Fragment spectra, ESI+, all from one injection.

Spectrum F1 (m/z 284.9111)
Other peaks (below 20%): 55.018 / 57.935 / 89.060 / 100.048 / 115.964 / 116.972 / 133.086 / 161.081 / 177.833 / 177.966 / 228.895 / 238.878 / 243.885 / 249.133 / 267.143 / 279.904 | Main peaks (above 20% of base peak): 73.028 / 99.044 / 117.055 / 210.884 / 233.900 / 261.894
No confident formula. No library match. RT = 6.5 min

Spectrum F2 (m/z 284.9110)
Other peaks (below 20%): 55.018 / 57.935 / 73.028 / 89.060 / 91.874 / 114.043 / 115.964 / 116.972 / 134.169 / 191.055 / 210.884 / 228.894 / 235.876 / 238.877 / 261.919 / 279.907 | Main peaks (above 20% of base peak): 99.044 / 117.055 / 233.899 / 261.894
No confident formula. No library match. RT = 7.5 min

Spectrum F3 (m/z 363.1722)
Other peaks (below 20%): 57.070 [C4H9+ (piece *CCCC)] / 71.086 [C5H11+] / 85.101 [C6H13+] / 89.060 / 95.049 [C6H7O+ (piece *Oc1ccccc1)] / 105.045 / 133.087 / 152.062 / 153.069 [C12H9+] / 195.123 / 233.036 [C12H10O3P+ (piece *P(=O)(Oc1ccccc1)Oc1ccccc1)] / 252.962 / 295.240 / 298.976 | Main peaks (above 20% of base peak): 251.047 [C12H12O4P+ (piece *OP(=O)(Oc1ccccc1)Oc1ccccc1)]
[M+H]+ of C20H27O4P, probably 2-Ethylhexyl diphenyl phosphate, CCCCC(CC)COP(=O)(Oc1ccccc1)Oc1ccccc1. RT = 8.3 min.
Possible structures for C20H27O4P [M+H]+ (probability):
- 2-Ethylhexyl diphenyl phosphate, CCCCC(CC)COP(=O)(Oc1ccccc1)Oc1ccccc1: 80%
- octyl diphenyl phosphate, CCCCCCCCOP(=O)(Oc1ccccc1)Oc1ccccc1: 4%
- something else: 16%

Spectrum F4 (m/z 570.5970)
Other peaks (below 20%): 192.174 [C13H22N+] / 268.159 / 268.299 [C18H38N+] | Main peaks (above 20% of base peak): 58.065 [C3H8N+] / 91.054 [C7H7+] / 478.533 [C33H68N+ (C7H8 lost)] / 570.597 [C40H76N+ precursor]
Tentatively benzyl-dihexadecyl-methylazanium, CCCCCCCCCCCCCCCC[N+](C)(CCCCCCCCCCCCCCCC)Cc1ccccc1 or a related isomer (C40H76N, [M]+). RT = 8.7 min.
Possible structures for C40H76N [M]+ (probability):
- benzyl-dihexadecyl-methylazanium, CCCCCCCCCCCCCCCC[N+](C)(CCCCCCCCCCCCCCCC)Cc1ccccc1: 57%
- benzyl-methyl-octadecyl-tetradecylazanium, CCCCCCCCCCCCCCCCCC[N+](C)(CCCCCCCCCCCCCC)Cc1ccccc1: 3%
- something else: 40%

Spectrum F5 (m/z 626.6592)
Other peaks (below 20%): 296.361 / 475.180 | Main peaks (above 20% of base peak): 58.065 [C3H8N+] / 91.054 [C7H7+] / 296.332 [C20H42N+] / 534.595 / 626.659 [C44H84N+ precursor]
Tentatively benzyl-methyl-dioctadecylazanium, CCCCCCCCCCCCCCCCCC[N+](C)(CCCCCCCCCCCCCCCCCC)Cc1ccccc1 or a related isomer (C44H84N, [M]+). RT = 8.9 min.
Possible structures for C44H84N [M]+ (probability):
- benzyl-methyl-dioctadecylazanium, CCCCCCCCCCCCCCCCCC[N+](C)(CCCCCCCCCCCCCCCCCC)Cc1ccccc1: 67%
- something else: 33%

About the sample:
Acquired on: Q Exactive
Run type: blank
Dataset: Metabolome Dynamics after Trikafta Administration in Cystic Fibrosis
Tags: Cystic fibrosis, TRIKAFTA
